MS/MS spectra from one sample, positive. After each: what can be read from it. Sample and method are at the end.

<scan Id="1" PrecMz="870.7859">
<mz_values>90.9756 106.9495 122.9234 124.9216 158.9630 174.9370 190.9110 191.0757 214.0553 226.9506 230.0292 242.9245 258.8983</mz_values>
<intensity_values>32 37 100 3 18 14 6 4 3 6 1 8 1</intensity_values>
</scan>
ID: Probably not a sample metabolite as such: salt cluster ion, C12H8O20F6Na9K2+. This scan alone may not settle the call. Estimated probability 0.76. Collision energy 50.

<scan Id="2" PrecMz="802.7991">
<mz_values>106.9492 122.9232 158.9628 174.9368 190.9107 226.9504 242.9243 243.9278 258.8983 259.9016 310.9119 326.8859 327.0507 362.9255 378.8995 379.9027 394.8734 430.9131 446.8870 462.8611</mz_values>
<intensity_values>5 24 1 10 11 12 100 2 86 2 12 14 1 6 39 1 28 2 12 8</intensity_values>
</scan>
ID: Probably not a sample metabolite as such: salt cluster ion, C11H7O18F6Na8K2+. Estimated probability 0.93. Collision energy 25.

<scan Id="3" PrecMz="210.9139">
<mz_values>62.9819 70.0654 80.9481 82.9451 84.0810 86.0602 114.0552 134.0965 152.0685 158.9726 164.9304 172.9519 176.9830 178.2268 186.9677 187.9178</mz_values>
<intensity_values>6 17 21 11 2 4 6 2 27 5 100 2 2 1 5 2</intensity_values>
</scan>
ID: Reads as inorganic or metal-containing ion. Estimated probability 0.65. Collision energy 25.

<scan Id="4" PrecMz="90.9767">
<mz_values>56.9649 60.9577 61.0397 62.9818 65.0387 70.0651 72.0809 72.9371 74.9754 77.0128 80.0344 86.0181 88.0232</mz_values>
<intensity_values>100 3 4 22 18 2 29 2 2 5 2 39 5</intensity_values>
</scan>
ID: Neutral losses: CO to 62.9818. Collision energy 25.

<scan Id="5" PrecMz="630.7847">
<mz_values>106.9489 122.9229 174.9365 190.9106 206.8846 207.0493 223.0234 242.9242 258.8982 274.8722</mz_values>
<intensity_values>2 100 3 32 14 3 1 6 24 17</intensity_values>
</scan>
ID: Reads as inorganic or metal-containing ion. Estimated probability 0.80. Collision energy 30.

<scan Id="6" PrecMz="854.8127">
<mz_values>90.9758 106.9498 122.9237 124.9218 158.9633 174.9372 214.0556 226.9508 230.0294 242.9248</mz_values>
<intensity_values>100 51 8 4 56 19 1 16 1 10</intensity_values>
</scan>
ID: Probably not a sample metabolite as such: salt cluster ion, C12H8O20F6Na10K+. This scan alone may not settle the call. Estimated probability 0.85. Collision energy 50.

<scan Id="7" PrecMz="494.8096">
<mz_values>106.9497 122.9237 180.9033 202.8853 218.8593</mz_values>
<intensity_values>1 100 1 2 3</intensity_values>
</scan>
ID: Reads as inorganic or metal-containing ion. Estimated probability 0.65. Collision energy 50.

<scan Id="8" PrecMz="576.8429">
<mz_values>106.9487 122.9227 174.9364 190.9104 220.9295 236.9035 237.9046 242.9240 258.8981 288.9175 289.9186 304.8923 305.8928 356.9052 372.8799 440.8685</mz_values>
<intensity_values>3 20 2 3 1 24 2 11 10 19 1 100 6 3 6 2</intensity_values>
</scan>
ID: Reads as inorganic or metal-containing ion. Estimated probability 0.80. Collision energy 20.

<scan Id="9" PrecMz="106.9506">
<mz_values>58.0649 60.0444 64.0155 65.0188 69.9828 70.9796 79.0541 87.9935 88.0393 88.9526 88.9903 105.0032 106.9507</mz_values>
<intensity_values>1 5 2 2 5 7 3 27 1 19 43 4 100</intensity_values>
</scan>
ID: No confident match or formula. Collision energy 10.

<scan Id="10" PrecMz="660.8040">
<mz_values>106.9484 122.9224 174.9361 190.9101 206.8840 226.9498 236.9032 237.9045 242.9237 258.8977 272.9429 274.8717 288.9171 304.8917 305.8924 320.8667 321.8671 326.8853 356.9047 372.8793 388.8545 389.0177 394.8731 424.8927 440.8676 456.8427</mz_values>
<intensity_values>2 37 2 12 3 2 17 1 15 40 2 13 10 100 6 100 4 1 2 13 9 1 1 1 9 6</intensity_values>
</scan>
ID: Reads as inorganic or metal-containing ion. Estimated probability 0.80. Collision energy 20.

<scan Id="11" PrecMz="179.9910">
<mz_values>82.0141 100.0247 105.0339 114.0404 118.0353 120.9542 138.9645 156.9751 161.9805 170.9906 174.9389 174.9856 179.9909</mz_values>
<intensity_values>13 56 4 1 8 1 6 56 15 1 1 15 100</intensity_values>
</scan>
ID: Reads as inorganic or metal-containing ion. This scan alone may not settle the call. Estimated probability 0.78. Collision energy 20.

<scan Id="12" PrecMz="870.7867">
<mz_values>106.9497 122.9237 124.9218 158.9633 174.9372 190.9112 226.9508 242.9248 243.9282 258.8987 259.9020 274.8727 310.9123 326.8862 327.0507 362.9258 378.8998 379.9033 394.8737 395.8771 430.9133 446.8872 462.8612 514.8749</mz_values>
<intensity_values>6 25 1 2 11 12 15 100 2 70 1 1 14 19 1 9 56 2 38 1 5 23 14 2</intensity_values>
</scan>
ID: Probably not a sample metabolite as such: salt cluster ion, C12O12F18Na5K2+. Estimated probability 0.83. Collision energy 25.

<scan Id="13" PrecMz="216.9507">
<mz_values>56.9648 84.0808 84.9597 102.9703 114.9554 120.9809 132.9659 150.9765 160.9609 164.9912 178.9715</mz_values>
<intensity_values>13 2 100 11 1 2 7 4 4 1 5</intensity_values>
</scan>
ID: Reads as inorganic or metal-containing ion. Estimated probability 0.80. Collision energy 50.

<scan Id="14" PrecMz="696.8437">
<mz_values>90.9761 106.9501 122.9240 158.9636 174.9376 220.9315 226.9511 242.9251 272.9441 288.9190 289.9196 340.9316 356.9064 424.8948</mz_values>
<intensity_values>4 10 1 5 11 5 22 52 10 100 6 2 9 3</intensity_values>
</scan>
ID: Reads as inorganic or metal-containing ion. This scan alone may not settle the call. Estimated probability 0.78. Collision energy 25.

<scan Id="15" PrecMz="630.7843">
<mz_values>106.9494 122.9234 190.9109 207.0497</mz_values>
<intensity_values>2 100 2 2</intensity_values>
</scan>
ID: Reads as inorganic or metal-containing ion. Estimated probability 0.65. Collision energy 50.

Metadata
Organism listed for the study: Homo sapiens
Dataset: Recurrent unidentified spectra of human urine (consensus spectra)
